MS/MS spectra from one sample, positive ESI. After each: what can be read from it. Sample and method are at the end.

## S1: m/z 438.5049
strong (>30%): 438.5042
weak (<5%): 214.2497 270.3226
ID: Tentative composition C30H64N+. Observed at 543 s.

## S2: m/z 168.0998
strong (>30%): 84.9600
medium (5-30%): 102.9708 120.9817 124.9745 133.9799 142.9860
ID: Likely inorganic or metal-containing ion. Confidence 0.80. Observed at 459 s.

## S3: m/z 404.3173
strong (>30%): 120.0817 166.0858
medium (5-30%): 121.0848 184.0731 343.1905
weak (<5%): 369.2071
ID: [M+H]+ of C25H41NO3; probably Phe-C16:0, CCCCCCCCCCCCCCCC(=O)NC(Cc1ccccc1)C(=O)O or a near isomer. This scan alone may not settle the call. Confidence 0.74. Observed at 495 s.
Structure candidates for C25H41NO3 [M+H]+, most likely first: 0.74 Phe-C16:0, CCCCCCCCCCCCCCCC(=O)NC(Cc1ccccc1)C(=O)O; 0.26 none of these
Peak assignments: 120.0817: C8H10N+

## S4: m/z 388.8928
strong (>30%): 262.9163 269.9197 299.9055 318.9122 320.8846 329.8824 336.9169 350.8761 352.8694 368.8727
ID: Likely inorganic or metal-containing ion. Confidence 0.65. Observed at 322 s.

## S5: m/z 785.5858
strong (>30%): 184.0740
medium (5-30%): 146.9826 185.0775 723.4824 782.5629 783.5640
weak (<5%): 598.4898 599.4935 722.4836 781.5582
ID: Tentative composition C43H82N2O8P+. This ion alone may not settle the call. Confidence 0.54. Observed at 573 s.
Peak assignments: 184.0740: C5H15NO4P+

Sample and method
Sample origin: Mus musculus
Mass spectrometer: impact
Study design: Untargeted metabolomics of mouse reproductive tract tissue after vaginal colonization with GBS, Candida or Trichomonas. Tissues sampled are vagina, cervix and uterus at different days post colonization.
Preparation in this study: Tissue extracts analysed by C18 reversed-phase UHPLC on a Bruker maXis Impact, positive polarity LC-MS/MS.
Material: cervix
Treatment: GBS colonization
Method: C18 RP-UHPLC positive maXis Impact
Tags: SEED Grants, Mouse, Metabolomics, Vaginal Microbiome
